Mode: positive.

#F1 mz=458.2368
84.9590=0.06
105.0327=0.45 "C7H5O+"
106.0380=0.14
113.0598=0.06 "C6H9O2+"
115.0381=0.06 "C5H7O3+"
133.0615=0.06
135.1119=0.05
149.0600=1.00 "C9H9O2+"
150.0652=0.16
152.1293=0.06
161.0390=0.10
165.0505=0.09
175.0755=0.06 "C11H11O2+"
178.9960=0.06
197.0241=0.07
205.0499=0.11 "C11H9O4+"
223.0496=0.08
233.0794=0.07 "C13H13O4+"
238.9978=0.08
241.0608=0.05
245.1463=0.05
261.1119=0.08
265.0335=0.07
268.0639=0.10
269.0899=0.06
276.2193=0.06
283.0552=0.08
299.0738=0.08 "C13H15O8+"
312.1649=0.06 "C12H26NO8+"
351.0872=0.06
367.1071=0.05
381.1520=0.08 "C19H25O8+ (C3H11NO lost)"
391.1745=0.06 "C21H27O7+ (CH9NO2 lost)"
424.0471=0.06
433.0739=0.07
456.2325=0.06
Tentative composition C22H36NO9+. Confidence 0.58. Observed at 337 s.

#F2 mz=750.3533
95.0517=0.18
121.0633=0.10
131.0839=0.13
133.1044=0.13
145.1023=0.12
155.0884=0.14
157.1017=0.17 "C12H13+"
169.1005=0.18 "C13H13+"
171.0802=0.12 "C12H11O+"
171.1160=0.14 "C13H15+"
183.1220=0.13
193.1264=0.11
195.0842=0.09
195.1161=0.34 "C15H15+"
199.1117=0.16 "C14H15O+"
211.1089=0.10
212.1110=0.10
227.1418=0.11 "C16H19O+"
235.1509=0.18
243.1368=0.09 "C16H19O2+"
253.1577=1.00 "C18H21O+"
254.1582=0.33
255.1338=0.10
255.1674=0.14
271.1708=0.09
295.1682=0.16 "C20H23O2+"
305.1502=0.09
313.1777=0.97 "C20H25O3+"
314.1829=0.27
337.1038=0.10
373.1994=0.45 "C22H29O5+"
553.2522=0.10 "C27H39NO11+•"
578.1033=0.09
635.2635=0.13
695.2828=0.22
717.7238=0.09
Tentative composition C34H56NO17+. Another ion of the same compound would help confirm this. Confidence 0.75. Observed at 347 s.

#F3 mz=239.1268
77.0358=0.08
79.0496=0.10
105.0338=1.00 "C7H5O+"
105.0697=0.09 "C8H9+"
106.0381=0.08
107.0846=0.09 "C8H11+"
130.9300=0.07
135.0809=0.05 "C9H11O+"
135.1190=0.10
143.0339=0.07 "C6H7O4+ (C7H12 lost)"
143.0833=0.07
145.0672=0.06
165.9932=0.09
175.0311=0.08
192.8746=0.07
197.0580=0.08
C13H19O4+; most likely C13H18O4 as [M+H]+. No structure assigned. Confidence 0.72. Observed at 354 s.

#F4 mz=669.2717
95.0821=0.01
105.0693=0.02
141.0669=0.01
163.1158=0.02
169.0977=0.02
170.1075=0.02
185.1384=0.01
193.0817=0.01
227.1401=0.13 "C14H20NaO+"
228.1435=0.02
249.1253=0.02
287.1661=0.05
335.2198=0.01
337.1033=0.51
338.1057=0.11
347.1842=0.02
353.0985=1.00
354.0996=0.17
355.1031=0.05
365.1324=0.02
369.1665=0.05 "C20H26NaO5+"
384.0934=0.01
407.2088=0.02
429.1864=0.04 "C22H30NaO7+"
489.2080=0.17 "C24H34NaO9+"
490.2038=0.03
491.2080=0.01
491.3370=0.01
549.2278=0.25 "C26H38NaO11+"
550.2292=0.06
551.2421=0.02
609.2493=0.39 "C28H42NaO13+ (C2H4O2 lost)"
610.2539=0.16
611.2531=0.06
612.2665=0.01
669.2712=0.64 "C30H46NaO15+ precursor"
Tentative composition C30H46NaO15+. Confidence 0.69. Observed at 334 s.

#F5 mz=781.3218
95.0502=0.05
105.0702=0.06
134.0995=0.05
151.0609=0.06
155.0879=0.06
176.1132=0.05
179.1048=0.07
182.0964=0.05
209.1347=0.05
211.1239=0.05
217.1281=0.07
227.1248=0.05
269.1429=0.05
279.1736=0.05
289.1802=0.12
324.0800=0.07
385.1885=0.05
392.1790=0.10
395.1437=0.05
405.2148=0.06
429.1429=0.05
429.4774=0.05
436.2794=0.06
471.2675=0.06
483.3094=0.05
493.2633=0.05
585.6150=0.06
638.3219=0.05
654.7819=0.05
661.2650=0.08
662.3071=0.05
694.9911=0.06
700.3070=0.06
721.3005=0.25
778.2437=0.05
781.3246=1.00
Tentative composition C36H54NaO17+. A better scan would help confirm this. Observed at 356 s.

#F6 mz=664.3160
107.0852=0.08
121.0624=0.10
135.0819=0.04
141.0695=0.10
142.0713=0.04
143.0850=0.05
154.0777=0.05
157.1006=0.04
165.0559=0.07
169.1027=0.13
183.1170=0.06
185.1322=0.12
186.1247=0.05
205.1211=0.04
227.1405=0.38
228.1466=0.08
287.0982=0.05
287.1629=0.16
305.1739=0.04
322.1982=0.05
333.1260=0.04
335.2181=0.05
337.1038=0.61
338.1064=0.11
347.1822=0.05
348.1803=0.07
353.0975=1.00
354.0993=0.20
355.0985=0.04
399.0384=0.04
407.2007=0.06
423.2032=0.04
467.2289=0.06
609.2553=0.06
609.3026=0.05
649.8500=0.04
Tentative composition C30H50NO15+. Another ion of the same compound would help confirm this. Observed at 336 s.

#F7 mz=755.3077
105.0688=0.03 "C8H9+"
133.0868=0.03
143.0861=0.03 "C11H11+"
145.1000=0.02 "C11H13+"
147.1222=0.02
150.0990=0.02
161.0956=0.03 "C11H13O+"
167.0890=0.02
169.0830=0.03 "C7H14NaO3+"
177.1063=0.02
195.1166=0.04 "C15H15+"
211.1362=0.02
224.1038=0.02
245.0993=0.02 "C9H18NaO6+"
253.1554=0.08 "C16H22NaO+"
254.1630=0.04 "C16H23NaO+•"
261.1026=0.02
269.1364=0.03
313.1777=0.05
331.1404=0.02
343.1891=0.02 "C21H27O4+"
349.1982=0.02
373.1975=0.03 "C20H30NaO5+"
455.2048=0.02 "C24H32NaO7+"
515.2218=0.03 "C26H36NaO9+"
575.2424=0.04 "C28H40NaO11+"
591.2321=0.02
635.2695=0.18 "C32H43O13+"
636.2725=0.03
637.2765=0.03
695.2864=0.32 "C32H48NaO15+ (C2H4O2 lost)"
695.3902=0.02
696.2922=0.16 "C32H49NaO15+•"
697.2928=0.03
753.3211=0.02
755.3085=1.00 "C34H52NaO17+ precursor"
Tentative composition C34H52NaO17+. Confidence 0.67. Observed at 344 s.

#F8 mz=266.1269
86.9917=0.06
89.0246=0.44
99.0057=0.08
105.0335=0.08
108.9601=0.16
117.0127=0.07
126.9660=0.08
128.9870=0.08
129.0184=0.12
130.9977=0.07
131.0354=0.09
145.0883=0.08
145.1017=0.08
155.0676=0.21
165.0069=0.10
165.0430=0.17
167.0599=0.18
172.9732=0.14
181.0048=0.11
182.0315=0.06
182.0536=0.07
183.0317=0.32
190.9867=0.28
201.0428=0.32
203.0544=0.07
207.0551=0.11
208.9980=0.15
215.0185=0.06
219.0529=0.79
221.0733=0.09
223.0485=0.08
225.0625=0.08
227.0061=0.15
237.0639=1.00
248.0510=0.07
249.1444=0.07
No annotation. Observed at 344 s.

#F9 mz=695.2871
91.0542=0.12 "C7H7+"
107.0461=0.10 "C5H8NaO+"
119.0868=0.16
184.0779=0.22
221.1335=0.10
233.0685=0.09
245.0670=0.09
253.1552=0.16 "C16H22NaO+"
261.1062=0.13
283.1383=0.12 "C11H23O8+"
314.1785=0.16
315.1352=0.12
320.0166=0.11 "C14H8O9+•"
327.1934=0.09
333.1699=0.11 "C19H25O5+"
351.1431=0.11 "C18H23O7+"
351.6660=0.10
365.1413=0.10
366.1489=0.12
371.2061=0.18 "C19H31O7+"
379.2119=0.11 "C21H31O6+"
381.2234=0.11 "C19H34NaO6+"
385.1396=0.10
405.1588=0.10 "C14H29O13+"
423.1880=0.09
455.1147=0.11
515.2365=0.23
532.0400=0.10
575.2436=0.13 "C28H40NaO11+"
576.2354=0.11 "C24H41NaO14+•"
590.3253=0.13
635.2706=1.00 "C32H43O13+ (H5NaO2 lost)"
636.2679=0.23
637.2905=0.12
659.3514=0.16
695.2825=0.64 "C32H48NaO15+ precursor"
Tentative composition C32H48NaO15+. Confidence 0.83. Observed at 349 s.

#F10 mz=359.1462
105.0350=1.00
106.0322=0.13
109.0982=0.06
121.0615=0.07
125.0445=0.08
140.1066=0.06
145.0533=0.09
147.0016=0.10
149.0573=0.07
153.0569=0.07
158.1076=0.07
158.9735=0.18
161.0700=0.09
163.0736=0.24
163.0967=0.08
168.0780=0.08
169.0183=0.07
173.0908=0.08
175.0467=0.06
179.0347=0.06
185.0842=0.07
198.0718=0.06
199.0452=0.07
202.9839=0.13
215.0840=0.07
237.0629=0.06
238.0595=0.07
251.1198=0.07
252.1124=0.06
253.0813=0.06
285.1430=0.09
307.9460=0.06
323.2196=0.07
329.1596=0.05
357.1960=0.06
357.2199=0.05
The ion is C20H23O6+. A better scan would help confirm this. Some main peaks are unassigned, so the spectrum may be mixed. Observed at 347 s.

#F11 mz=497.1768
98.0670=0.03
111.1137=0.03
145.0992=0.03
167.1417=0.04 "C11H19O+"
173.0794=0.03 "C8H13O4+"
175.0713=0.03
178.9989=0.03
180.0446=0.03
221.1569=0.03
233.0780=0.09 "C11H14NaO4+"
234.0799=0.03
249.2010=0.03
257.0739=0.05
259.0951=0.04 "C15H15O4+"
261.1077=0.62 "C13H18NaO4+"
262.1136=0.06
277.0625=0.09
277.1462=0.03
278.0651=0.03
285.1220=0.03
289.1049=0.04
297.1265=0.03 "C22H17O+"
323.1449=0.03 "C15H24NaO6+"
325.1526=0.03
330.0601=0.03
330.9482=0.03
337.1014=0.03
368.8467=0.03
381.0943=0.16 "C19H18NaO7+"
393.2283=0.03
410.1238=0.03
435.1073=0.04
454.9425=0.03
495.1891=0.04
495.2162=0.05
497.1775=1.00 "C25H30NaO9+ precursor"
Tentative composition C25H30NaO9+. Confidence 0.81. Observed at 353 s.

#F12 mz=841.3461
81.0334=0.02 "C5H5O+"
105.0698=0.02 "C8H9+"
132.0803=0.02
135.0787=0.04
173.1146=0.02
201.1267=0.02 "C14H17O+"
203.1433=0.02 "C14H19O+"
211.1091=0.02 "C13H16NaO+"
229.1207=0.02 "C15H17O2+"
237.1082=0.02 "C11H18NaO4+"
247.1359=0.02
259.1403=0.02
261.1257=0.03 "C19H17O+"
279.1702=0.04 "C18H24NaO+"
297.1701=0.02 "C16H25O5+"
305.1819=0.02
322.6762=0.02
339.1972=0.02
343.1831=0.02
361.2450=0.02
400.2293=0.02
459.2403=0.02 "C19H39O12+"
462.2421=0.02
497.1234=0.02 "C20H26NaO13+"
567.8251=0.02
655.3749=0.02
661.2836=0.03 "C32H46NaO13+"
662.2974=0.02
721.3004=0.10 "C34H50NaO15+"
722.3113=0.07
739.8339=0.02
781.3276=0.28 "C38H53O17+ (H5NaO2 lost)"
782.3273=0.10 "C36H55NaO17+•"
783.3262=0.02
784.3237=0.02
841.3451=1.00 "C38H58NaO19+ precursor"
Tentative composition C38H58NaO19+. A better scan would help confirm this. Confidence 0.78. Observed at 355 s.

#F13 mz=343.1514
82.0740=0.08
91.0532=0.06 "C7H7+"
95.0818=0.12
98.9737=0.10
103.0491=0.10
105.0327=1.00 "C7H5O+"
115.0560=0.07
121.0263=0.09
132.9009=0.08
133.1004=0.12 "C10H13+"
135.0394=0.06
145.1012=0.08 "C11H13+"
149.0588=0.17 "C9H9O2+"
159.0495=0.06
160.9899=0.07
161.0954=0.08 "C11H13O+"
164.0767=0.14
169.1020=0.06
175.9797=0.08
179.0039=0.08
200.0448=0.07
204.0212=0.06
209.0659=0.08
210.0519=0.06
214.9741=0.08
215.0215=0.06
217.0051=0.07
217.1612=0.07
223.0644=0.06
230.9169=0.07
241.0574=0.08
242.0312=0.07
249.0937=0.08
299.0389=0.06
318.0523=0.07
325.1210=0.06
[M+H]+ of C20H22O5; a weak lead is Di(propylene glycol) dibenzoate, CC(COCC(C)OC(=O)c1ccccc1)OC(=O)c1ccccc1 or something close to it. A better scan would help confirm this. Confidence 0.54. Observed at 337 s.
Ranked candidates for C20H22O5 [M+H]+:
Di(propylene glycol) dibenzoate, CC(COCC(C)OC(=O)c1ccccc1)OC(=O)c1ccccc1 0.37
3-(2-benzoyloxypropoxy)propyl benzoate, CC(COCCCOC(=O)c1ccccc1)OC(=O)c1ccccc1 0.12
2-(2-benzoyloxypropoxy)propyl benzoate, CC(COC(=O)c1ccccc1)OCC(C)OC(=O)c1ccccc1 0.07
something else 0.44

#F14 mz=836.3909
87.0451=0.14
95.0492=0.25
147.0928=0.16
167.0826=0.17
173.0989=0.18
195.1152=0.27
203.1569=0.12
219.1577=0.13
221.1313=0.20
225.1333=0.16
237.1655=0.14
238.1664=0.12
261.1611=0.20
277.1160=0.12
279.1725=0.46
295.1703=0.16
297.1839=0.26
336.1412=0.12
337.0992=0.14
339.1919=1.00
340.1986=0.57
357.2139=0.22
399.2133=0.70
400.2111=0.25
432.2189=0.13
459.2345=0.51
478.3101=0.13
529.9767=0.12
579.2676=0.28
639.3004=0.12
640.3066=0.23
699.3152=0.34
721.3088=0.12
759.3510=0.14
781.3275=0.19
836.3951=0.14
Tentative composition C38H62NO19+. Another ion of the same compound would help confirm this. Observed at 355 s.

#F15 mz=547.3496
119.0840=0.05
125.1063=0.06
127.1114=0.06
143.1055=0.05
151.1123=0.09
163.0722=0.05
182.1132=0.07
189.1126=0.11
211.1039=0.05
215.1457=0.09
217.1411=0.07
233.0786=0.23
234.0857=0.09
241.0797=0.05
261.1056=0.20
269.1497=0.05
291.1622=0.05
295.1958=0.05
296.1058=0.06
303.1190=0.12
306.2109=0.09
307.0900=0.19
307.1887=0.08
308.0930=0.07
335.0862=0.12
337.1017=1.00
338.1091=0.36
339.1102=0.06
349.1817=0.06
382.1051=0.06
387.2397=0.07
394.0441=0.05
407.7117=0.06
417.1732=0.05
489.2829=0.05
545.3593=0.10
Fragments with one fitting formula: 127.1114 C8H15O+, 125.1063 C7H13N2+. Observed at 356 s.

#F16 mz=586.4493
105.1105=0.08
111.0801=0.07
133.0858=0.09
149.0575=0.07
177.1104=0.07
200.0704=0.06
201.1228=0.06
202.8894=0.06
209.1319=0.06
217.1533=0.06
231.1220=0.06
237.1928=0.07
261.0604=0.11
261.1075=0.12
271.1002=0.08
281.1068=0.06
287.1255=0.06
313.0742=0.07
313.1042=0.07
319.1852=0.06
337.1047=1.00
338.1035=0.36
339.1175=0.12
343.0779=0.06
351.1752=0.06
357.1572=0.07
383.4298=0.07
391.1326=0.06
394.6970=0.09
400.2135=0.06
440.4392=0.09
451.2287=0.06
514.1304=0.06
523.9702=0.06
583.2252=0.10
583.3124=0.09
Fragments with one fitting formula: 133.0858 C6H13O3+, 111.0801 C7H11O+. Observed at 350 s.

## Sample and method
Organism: Homo sapiens
Mass spectrometer: maXis
Study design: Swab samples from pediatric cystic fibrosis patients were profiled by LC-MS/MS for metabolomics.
Clinical group: pediatric cystic fibrosis
Method: maXis LC-MS/MS
Project: Pediatric CF samples
